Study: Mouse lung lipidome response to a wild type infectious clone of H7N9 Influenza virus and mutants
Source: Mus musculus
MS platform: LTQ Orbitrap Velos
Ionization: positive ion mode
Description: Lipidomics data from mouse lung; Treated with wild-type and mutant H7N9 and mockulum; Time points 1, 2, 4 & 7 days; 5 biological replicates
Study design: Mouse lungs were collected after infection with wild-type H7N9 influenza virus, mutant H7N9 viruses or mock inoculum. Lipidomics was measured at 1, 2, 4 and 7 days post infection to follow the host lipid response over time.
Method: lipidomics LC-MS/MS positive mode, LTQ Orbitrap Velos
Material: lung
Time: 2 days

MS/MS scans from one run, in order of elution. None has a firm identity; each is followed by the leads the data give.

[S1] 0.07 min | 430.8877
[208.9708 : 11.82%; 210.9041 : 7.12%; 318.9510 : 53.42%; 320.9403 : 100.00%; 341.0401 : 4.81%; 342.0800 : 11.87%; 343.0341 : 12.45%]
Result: Reads as inorganic or metal-containing ion.

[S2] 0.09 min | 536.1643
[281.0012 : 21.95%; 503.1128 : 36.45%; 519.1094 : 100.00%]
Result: Reads as siloxane background ion. A better scan would help confirm this.

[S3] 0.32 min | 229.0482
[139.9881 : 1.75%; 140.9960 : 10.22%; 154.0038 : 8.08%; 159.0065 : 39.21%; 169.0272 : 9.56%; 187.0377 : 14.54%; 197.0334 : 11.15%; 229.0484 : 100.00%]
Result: Reads as nickel adduct ion (NiC8H15N2O2+).

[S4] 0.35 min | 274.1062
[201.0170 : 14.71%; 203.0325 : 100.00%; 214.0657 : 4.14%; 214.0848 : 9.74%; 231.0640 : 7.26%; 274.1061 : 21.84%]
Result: No confident formula. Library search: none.

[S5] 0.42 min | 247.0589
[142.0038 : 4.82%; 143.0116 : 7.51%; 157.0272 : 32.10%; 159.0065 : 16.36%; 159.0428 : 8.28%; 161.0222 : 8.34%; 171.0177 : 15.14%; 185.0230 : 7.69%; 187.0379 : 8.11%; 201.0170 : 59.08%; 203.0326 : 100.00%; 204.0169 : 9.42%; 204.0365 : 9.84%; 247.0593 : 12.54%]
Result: Neutral losses: C2H6O to 201.0170. Candidate ion formulas, none certain: C7H12N4O4P+ (84% of fragment height). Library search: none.

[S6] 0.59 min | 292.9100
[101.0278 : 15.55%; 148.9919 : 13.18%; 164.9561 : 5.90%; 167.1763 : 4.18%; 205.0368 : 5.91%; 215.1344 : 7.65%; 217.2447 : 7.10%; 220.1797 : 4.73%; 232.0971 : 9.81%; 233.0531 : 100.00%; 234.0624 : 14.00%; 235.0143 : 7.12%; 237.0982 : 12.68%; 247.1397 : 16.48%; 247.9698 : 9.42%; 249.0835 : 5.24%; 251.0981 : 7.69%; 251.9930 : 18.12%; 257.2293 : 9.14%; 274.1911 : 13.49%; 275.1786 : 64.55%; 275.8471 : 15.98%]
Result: Reads as inorganic or metal-containing ion. A better scan would help confirm this.

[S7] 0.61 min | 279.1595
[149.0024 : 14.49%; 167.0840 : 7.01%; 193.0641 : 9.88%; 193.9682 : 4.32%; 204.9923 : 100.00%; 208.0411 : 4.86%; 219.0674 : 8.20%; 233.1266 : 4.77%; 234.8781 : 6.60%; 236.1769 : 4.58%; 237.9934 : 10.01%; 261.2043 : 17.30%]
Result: Best ion formula, uncertain: C16H23O4+. A better scan would help confirm this. Much of the strong signal is not assigned to this ion.

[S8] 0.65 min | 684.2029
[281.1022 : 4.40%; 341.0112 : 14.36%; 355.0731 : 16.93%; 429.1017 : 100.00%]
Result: Reads as siloxane background ion. A better scan would help confirm this.

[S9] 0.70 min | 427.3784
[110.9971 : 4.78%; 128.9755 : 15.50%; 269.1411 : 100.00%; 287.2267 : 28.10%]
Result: The ion is C26H51O4+. A better scan would help confirm this. Much of the strong signal is not assigned to this ion.

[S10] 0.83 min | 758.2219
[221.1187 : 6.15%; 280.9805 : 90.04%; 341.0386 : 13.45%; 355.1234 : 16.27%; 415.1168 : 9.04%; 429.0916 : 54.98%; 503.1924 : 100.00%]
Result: Reads as siloxane background ion. A better scan would help confirm this.

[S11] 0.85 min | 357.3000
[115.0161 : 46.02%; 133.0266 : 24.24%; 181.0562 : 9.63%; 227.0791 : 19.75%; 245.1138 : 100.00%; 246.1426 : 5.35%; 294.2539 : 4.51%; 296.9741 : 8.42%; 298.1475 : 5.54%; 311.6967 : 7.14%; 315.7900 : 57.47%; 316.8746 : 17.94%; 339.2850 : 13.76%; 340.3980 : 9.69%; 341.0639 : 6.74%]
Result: Best ion formula, uncertain: C21H41O4+. A better scan would help confirm this. Much of the strong signal is not assigned to this ion.

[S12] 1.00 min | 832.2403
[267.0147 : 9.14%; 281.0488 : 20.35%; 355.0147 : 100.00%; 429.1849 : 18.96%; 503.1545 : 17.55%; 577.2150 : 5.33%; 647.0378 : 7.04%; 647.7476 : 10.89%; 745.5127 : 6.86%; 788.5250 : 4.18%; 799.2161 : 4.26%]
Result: Reads as siloxane background ion. A better scan would help confirm this.

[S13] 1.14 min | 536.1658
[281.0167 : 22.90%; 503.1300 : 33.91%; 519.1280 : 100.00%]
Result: Reads as siloxane background ion. A better scan would help confirm this.

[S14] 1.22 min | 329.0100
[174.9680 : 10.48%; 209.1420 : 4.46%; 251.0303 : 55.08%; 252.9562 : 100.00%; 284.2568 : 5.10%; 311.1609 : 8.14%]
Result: Reads as inorganic or metal-containing ion. A better scan would help confirm this.

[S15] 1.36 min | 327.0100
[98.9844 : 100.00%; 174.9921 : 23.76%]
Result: Best ion formula, uncertain: C9H19Cl3O4P+.
Structure candidates for C9H18Cl3O4P [M+H]+, most likely first: Tris(2-chloropropyl) phosphate, CC(Cl)COP(=O)(OCC(C)Cl)OCC(C)Cl, p=0.39; Tris(1-chloro-2-propyl)phosphate, CC(CCl)OP(=O)(OC(C)CCl)OC(C)CCl, p=0.17; bis(1-chloropropan-2-yl) 2-chloropropyl phosphate, CC(Cl)COP(=O)(OC(C)CCl)OC(C)CCl, p=0.06; 1-chloropropan-2-yl bis(2-chloropropyl) phosphate, CC(Cl)COP(=O)(OCC(C)Cl)OC(C)CCl, p=0.04; Tris(3-chloropropyl) phosphate, O=P(OCCCCl)(OCCCCl)OCCCCl, p=0.04; other, p=0.30

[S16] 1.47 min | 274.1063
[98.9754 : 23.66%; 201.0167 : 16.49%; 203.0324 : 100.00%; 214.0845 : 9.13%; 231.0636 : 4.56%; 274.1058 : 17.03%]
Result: No confident formula. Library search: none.
